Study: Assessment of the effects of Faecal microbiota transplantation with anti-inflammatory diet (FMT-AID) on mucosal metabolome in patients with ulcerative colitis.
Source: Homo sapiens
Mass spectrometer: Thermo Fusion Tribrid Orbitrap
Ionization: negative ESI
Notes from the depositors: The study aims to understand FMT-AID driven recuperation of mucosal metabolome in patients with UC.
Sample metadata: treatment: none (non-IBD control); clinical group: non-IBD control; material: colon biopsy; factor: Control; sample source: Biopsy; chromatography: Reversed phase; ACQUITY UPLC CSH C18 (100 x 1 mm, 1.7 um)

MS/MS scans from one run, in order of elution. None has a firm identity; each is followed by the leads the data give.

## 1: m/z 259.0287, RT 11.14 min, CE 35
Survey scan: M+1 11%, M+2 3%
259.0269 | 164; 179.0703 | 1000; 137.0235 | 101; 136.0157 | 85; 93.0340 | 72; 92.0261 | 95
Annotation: Likely propyl 4-hydroxybenzoate sulfate, CCCOC(=O)c1ccc(OS(=O)(=O)O)cc1 (C10H12O6S, [M-H]-). Class: Benzene and substituted derivatives. Estimated probability 0.76.
Assigned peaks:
m/z 93.0340 C6H5O-
m/z 137.0235 C7H5O3-
m/z 179.0703 C10H11O3- (piece *Oc1ccc(C(=O)OCCC)cc1)
m/z 259.0269 C10H11O6S- (precursor)
Possible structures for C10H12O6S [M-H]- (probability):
0.76 propyl 4-hydroxybenzoate sulfate, CCCOC(=O)c1ccc(OS(=O)(=O)O)cc1
0.24 something else

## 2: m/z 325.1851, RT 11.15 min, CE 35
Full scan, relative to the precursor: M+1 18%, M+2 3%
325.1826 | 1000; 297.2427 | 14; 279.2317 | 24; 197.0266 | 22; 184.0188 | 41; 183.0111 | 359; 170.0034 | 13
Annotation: [M-H]- of C18H30O3S; a weak lead is 4-dodecan-6-ylbenzenesulfonic acid, CCCCCCC(CCCCC)c1ccc(S(=O)(=O)O)cc1 or something close to it. Class: Benzene and substituted derivatives. Estimated probability 0.52.
Assigned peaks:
m/z 183.0111 C8H7O3S-
m/z 184.0188 C8H8O3S-•
m/z 197.0266 C9H9O3S-
m/z 325.1826 C18H29O3S- (precursor)
Possible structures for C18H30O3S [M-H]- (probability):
0.30 4-dodecan-3-ylbenzenesulfonic acid, CCCCCCCCCC(CC)c1ccc(S(=O)(=O)O)cc1
0.09 4-dodecan-2-ylbenzenesulfonic acid, CCCCCCCCCCC(C)c1ccc(S(=O)(=O)O)cc1
0.03 4-dodecan-6-ylbenzenesulfonic acid, CCCCCCC(CCCCC)c1ccc(S(=O)(=O)O)cc1
0.03 4-(4,6,8-trimethylnonan-3-yl)benzenesulfonic acid, CCC(c1ccc(S(=O)(=O)O)cc1)C(C)CC(C)CC(C)C
0.55 something else

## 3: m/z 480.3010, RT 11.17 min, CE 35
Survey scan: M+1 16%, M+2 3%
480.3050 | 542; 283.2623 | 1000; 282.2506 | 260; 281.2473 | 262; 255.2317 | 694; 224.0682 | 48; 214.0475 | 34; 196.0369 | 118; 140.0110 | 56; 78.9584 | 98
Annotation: Likely the lipid LPE 18:1 (C23H46NO7P, [M-H]-). What was isolated is the M+2 isotope of that ion. Estimated probability 0.71.

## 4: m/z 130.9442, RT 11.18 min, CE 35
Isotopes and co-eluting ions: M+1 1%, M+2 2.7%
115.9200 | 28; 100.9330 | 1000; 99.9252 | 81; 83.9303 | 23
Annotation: Likely inorganic or metal-containing ion. Estimated probability 0.80.

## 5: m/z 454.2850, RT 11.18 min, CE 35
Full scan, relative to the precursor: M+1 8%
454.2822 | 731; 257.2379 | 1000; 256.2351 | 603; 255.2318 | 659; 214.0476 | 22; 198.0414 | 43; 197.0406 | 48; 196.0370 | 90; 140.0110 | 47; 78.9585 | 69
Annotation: Likely the lipid LPE 16:0 (C21H44NO7P, [M-H]-). What was isolated is the M+2 isotope of that ion. Estimated probability 0.72.

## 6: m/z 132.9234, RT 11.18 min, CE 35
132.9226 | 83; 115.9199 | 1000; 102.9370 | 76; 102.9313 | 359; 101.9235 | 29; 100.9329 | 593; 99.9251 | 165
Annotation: Likely inorganic or metal-containing ion. Estimated probability 0.80.

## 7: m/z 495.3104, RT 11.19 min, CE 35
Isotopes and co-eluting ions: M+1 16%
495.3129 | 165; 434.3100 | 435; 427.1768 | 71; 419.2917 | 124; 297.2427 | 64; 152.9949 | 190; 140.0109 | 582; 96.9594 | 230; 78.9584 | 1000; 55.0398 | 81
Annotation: Best ion formula, uncertain: C24H48O8P-. A better scan would help confirm this. Estimated probability 0.79.
Assigned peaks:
m/z 78.9584 O3P-
m/z 140.0109 C6H4O4-•
m/z 152.9949 C3H6O5P-
m/z 297.2427 C18H33O3-
m/z 419.2917 C22H44O5P-

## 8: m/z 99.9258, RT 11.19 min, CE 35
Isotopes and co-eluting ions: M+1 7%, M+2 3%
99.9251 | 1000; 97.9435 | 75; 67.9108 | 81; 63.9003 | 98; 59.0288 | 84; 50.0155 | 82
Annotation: Likely inorganic or metal-containing ion. Estimated probability 0.65.

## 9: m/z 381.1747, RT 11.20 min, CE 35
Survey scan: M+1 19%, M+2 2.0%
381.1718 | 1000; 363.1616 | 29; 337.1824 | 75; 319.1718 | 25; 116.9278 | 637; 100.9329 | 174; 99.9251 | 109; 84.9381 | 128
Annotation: Probably not a sample metabolite as such: chromium adduct ion, CrC18H33O5-. Estimated probability 0.50.

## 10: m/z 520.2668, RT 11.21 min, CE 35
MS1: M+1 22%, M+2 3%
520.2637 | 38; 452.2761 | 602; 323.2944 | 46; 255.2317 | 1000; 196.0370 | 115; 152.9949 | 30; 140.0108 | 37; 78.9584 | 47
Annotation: Likely the lipid LPE 16:0 (C21H44NO7P, [M-H+HCOONa]-). This ion alone may not settle the call. Estimated probability 0.72.
Assigned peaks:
m/z 78.9584 O3P-
m/z 255.2317 C16H31O2-
m/z 323.2944 C21H39O2-
m/z 452.2761 C21H43NO7P-
m/z 520.2637 C22H44NNaO9P- (precursor)

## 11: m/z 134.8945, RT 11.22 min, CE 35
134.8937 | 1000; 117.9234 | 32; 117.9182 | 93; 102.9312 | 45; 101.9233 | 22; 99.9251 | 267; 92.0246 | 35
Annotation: Likely inorganic or metal-containing ion. Estimated probability 0.80.

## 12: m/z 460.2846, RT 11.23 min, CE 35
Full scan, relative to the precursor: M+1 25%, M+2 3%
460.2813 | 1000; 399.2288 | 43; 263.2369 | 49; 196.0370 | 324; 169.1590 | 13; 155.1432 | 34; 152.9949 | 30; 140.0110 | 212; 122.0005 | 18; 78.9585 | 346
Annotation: A weak lead: LPE O-18:3, C23H44NO6P, [M-H]-. Estimated probability 0.61.
Assigned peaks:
m/z 78.9585 O3P-
m/z 122.0005 C2H5NO3P-
m/z 140.0110 C2H7NO4P-
m/z 152.9949 C3H6O5P-
m/z 155.1432 C10H19O-
m/z 196.0370 C5H11NO5P-
m/z 263.2369 C18H31O-
m/z 399.2288 C21H36O5P-
m/z 460.2813 C23H43NO6P- (precursor)

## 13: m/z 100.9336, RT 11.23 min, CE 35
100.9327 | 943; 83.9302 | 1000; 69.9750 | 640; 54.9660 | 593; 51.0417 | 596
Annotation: Likely inorganic or metal-containing ion. Estimated probability 0.65.

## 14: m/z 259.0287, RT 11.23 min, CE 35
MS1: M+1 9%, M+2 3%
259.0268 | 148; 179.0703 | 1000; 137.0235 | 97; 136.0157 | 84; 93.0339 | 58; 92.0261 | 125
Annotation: Likely propyl 4-hydroxybenzoate sulfate, CCCOC(=O)c1ccc(OS(=O)(=O)O)cc1 (C10H12O6S, [M-H]-). Class: Benzene and substituted derivatives. Estimated probability 0.76.
Assigned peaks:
m/z 92.0261 C6H4O-•
m/z 93.0339 C6H5O-
m/z 137.0235 C7H5O3-
m/z 179.0703 C10H11O3- (piece *Oc1ccc(C(=O)OCCC)cc1)
m/z 259.0268 C10H11O6S- (precursor)
Possible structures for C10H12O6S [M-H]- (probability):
0.76 propyl 4-hydroxybenzoate sulfate, CCCOC(=O)c1ccc(OS(=O)(=O)O)cc1
0.24 something else

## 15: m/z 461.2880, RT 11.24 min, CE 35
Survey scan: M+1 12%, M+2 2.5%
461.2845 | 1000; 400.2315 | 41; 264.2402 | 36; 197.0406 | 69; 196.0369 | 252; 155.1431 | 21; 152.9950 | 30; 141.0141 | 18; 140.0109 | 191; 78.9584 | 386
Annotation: A weak lead: LPE O-18:3, C23H44NO6P, [M-H]-. What was isolated is the M+1 isotope of that ion. Estimated probability 0.55.
